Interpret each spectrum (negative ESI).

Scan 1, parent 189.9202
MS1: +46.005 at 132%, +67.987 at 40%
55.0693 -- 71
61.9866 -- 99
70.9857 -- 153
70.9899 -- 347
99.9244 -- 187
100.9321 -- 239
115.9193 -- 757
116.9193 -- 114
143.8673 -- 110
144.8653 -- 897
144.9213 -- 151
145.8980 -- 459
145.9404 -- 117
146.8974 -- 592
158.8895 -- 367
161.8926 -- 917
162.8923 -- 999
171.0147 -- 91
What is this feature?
Likely inorganic or metal-containing ion. It comes off at 26.5 min. Collision energy 21.5.

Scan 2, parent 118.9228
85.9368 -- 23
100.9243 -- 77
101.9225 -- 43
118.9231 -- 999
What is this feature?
Likely inorganic or metal-containing ion. A better scan would help confirm this. The spectrum may be mixed. It comes off at 26.4 min. Collision energy 21.5.

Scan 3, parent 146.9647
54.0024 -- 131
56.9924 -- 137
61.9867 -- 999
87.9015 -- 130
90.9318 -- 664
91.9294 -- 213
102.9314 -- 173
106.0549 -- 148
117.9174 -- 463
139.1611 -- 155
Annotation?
Likely inorganic or metal-containing ion. The spectrum may be mixed. It comes off at 26.5 min. Collision energy 21.5.

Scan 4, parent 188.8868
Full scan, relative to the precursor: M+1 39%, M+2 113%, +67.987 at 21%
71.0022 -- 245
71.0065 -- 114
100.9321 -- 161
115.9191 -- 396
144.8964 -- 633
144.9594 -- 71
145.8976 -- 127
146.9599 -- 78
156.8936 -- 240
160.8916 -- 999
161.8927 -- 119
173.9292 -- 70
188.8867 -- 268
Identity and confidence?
Likely inorganic or metal-containing ion. It comes off at 26.5 min. Collision energy 21.5.

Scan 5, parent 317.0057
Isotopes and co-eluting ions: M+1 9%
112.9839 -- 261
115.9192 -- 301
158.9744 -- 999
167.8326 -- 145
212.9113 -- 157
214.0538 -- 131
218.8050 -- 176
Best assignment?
Likely inorganic or metal-containing ion. It comes off at 26.4 min. Collision energy 21.5.

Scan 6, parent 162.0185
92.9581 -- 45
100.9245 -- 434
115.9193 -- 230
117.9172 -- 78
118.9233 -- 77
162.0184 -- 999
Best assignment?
Likely inorganic or metal-containing ion. The spectrum may be mixed. It comes off at 26.4 min. Collision energy 21.5.

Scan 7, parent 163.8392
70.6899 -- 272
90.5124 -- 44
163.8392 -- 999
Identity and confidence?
Likely inorganic or metal-containing ion. A better scan would help confirm this. It comes off at 26.5 min. Collision energy 21.5.

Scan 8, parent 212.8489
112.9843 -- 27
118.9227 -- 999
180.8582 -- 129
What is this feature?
Likely inorganic or metal-containing ion. The spectrum may be mixed. It comes off at 26.5 min. Collision energy 21.5.

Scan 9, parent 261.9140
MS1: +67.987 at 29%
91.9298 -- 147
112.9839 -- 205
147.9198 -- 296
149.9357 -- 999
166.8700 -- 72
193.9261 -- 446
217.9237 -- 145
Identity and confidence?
Likely inorganic or metal-containing ion. It comes off at 26.4 min. Collision energy 21.5.

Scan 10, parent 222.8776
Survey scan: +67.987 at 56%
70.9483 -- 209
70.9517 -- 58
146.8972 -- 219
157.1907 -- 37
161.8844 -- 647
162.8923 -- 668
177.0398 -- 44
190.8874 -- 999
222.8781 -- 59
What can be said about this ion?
Likely inorganic or metal-containing ion. It comes off at 26.4 min. Collision energy 21.5.

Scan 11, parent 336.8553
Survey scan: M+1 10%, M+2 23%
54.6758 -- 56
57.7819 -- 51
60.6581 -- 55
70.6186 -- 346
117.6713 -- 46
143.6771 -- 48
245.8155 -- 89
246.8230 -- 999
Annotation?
Likely inorganic or metal-containing ion. A better scan would help confirm this. It comes off at 26.5 min. Collision energy 21.5.

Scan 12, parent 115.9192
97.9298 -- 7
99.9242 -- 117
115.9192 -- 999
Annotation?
Likely inorganic or metal-containing ion. A better scan would help confirm this. It comes off at 26.5 min. Collision energy 21.5.

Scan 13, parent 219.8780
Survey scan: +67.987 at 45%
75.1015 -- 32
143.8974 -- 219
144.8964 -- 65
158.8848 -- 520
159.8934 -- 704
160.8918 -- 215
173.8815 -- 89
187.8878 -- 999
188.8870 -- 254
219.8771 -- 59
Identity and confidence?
Likely inorganic or metal-containing ion. It comes off at 26.5 min. Collision energy 21.5.

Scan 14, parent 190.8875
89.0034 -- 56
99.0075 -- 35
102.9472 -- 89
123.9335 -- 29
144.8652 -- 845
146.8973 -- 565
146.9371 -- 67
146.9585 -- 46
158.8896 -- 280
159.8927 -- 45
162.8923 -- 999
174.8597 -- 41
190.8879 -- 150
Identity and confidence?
Likely inorganic or metal-containing ion. The spectrum may be mixed. It comes off at 26.5 min. Collision energy 21.5.

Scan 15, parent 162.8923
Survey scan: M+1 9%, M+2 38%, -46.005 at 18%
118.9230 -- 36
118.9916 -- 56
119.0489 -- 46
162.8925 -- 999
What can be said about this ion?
Likely inorganic or metal-containing ion. A better scan would help confirm this. It comes off at 26.5 min. Collision energy 21.5.

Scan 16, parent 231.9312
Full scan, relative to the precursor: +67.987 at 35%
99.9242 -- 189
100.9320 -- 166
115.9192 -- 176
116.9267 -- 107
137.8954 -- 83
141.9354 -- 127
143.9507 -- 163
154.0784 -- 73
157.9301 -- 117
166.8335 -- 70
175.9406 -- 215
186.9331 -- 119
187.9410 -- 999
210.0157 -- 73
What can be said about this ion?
Likely inorganic or metal-containing ion. It comes off at 26.4 min. Collision energy 21.5.

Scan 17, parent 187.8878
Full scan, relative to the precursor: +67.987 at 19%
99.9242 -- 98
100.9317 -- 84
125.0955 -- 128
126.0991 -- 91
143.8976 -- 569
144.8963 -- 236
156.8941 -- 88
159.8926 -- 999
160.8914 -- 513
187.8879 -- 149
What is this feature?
Likely inorganic or metal-containing ion. It comes off at 26.5 min. Collision energy 21.5.

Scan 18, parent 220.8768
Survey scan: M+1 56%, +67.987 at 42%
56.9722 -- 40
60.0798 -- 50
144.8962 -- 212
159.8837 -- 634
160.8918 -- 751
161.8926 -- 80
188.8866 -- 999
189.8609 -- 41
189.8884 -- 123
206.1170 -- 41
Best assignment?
Likely inorganic or metal-containing ion. It comes off at 26.5 min. Collision energy 21.5.

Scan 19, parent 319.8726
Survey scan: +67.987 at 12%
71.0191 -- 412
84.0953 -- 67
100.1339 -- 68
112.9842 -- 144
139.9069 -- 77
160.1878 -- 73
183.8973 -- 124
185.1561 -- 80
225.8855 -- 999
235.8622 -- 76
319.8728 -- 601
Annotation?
Likely inorganic or metal-containing ion. It comes off at 26.4 min. Collision energy 21.5.

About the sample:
Sample origin: Solanum lycopersicum
Acquired on: Thermo Q Exactive Plus Orbitrap
Strain: Moneymaker
Method: C30 reversed phase, negative mode
Material: roots
Treatment: control (no waterlogging)
Extract: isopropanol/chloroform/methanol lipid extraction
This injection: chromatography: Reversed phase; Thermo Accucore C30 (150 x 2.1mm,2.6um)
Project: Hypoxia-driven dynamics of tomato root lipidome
